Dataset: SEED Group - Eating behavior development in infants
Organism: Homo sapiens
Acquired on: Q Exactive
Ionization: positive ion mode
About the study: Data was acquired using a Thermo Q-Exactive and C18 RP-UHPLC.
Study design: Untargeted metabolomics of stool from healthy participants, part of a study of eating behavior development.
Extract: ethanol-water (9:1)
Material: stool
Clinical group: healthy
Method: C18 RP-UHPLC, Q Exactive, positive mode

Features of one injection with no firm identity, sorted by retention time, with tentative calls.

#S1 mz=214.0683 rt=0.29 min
62.982	102
70.065	89 C4H8N+ (C3H5NaO5 lost)
84.081	159 C5H10N+ (C2H3NaO5 lost)
116.071	56 C5H10NO2+ (C2H3NaO3 lost)
123.091	833
124.095	100
146.019	301
151.087	144
153.078	71
153.102	135
154.047	1298 C5H9NNaO3+ (C2H4O2 lost)
155.031	238 C5H8NaO4+ (C2H5NO lost)
168.113	111
169.097	92
170.094	69
174.050	153
178.047	203
195.113	87
196.058	240 C7H11NNaO4+ (H2O lost)
196.096	135
214.069	10000 C7H13NNaO5+ (precursor)
Tentative composition C7H13NNaO5+.

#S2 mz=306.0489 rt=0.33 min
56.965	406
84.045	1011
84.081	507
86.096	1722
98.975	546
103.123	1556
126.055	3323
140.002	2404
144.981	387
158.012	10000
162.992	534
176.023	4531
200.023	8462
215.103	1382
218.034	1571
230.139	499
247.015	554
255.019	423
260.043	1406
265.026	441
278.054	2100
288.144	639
Reads as metal adduct ion.

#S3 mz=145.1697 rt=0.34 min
60.081	1040 C3H10N+ (C5H11N lost)
69.070	568 C5H9+ (C3H12N2 lost)
72.045	435
84.081	1127
84.960	384
86.096	10000 C5H12N+ (C3H9N lost)
87.044	312
87.100	321
98.096	315
99.044	804
100.024	623
105.003	502
118.035	586
128.019	1699
128.107	1926
145.170	440 C8H21N2+ (precursor)
Tentative composition C8H21N2+. A better scan would help confirm this.

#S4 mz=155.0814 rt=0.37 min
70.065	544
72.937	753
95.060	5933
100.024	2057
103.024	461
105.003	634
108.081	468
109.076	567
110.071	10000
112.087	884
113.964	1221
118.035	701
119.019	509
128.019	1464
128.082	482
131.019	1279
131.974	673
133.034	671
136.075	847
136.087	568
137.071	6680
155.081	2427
Ion C7H11N2O2+, likely [M+H]+ of C7H10N2O2; structure open.

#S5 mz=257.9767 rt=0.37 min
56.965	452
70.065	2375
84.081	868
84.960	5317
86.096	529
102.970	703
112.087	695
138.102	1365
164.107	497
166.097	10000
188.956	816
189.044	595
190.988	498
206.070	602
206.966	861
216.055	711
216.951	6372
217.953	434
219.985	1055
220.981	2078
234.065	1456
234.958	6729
Reads as inorganic or metal-containing ion. A better scan would help confirm this.

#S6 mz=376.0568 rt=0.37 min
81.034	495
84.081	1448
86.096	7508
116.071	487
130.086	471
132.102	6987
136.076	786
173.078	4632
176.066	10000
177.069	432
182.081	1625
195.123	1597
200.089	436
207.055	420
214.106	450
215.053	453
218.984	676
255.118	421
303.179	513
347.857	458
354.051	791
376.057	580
Small ions: 86.096 C5H12N+, 84.081 C5H10N+. Possible markers: 86.096 (leucine or isoleucine immonium).

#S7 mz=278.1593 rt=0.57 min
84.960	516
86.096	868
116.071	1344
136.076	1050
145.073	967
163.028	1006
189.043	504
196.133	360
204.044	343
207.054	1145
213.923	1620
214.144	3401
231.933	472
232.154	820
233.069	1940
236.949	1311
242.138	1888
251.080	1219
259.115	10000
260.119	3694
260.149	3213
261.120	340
The ion is C12H24NO6+. A better scan would help confirm this. Much of the strong signal is not assigned to this ion.

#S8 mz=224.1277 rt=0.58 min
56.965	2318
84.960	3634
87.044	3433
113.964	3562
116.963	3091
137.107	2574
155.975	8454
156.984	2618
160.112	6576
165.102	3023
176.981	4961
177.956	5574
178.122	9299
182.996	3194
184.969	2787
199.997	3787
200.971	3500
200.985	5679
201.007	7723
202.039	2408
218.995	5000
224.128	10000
The ion is C12H18NO3+. Much of the strong signal is not assigned to this ion.
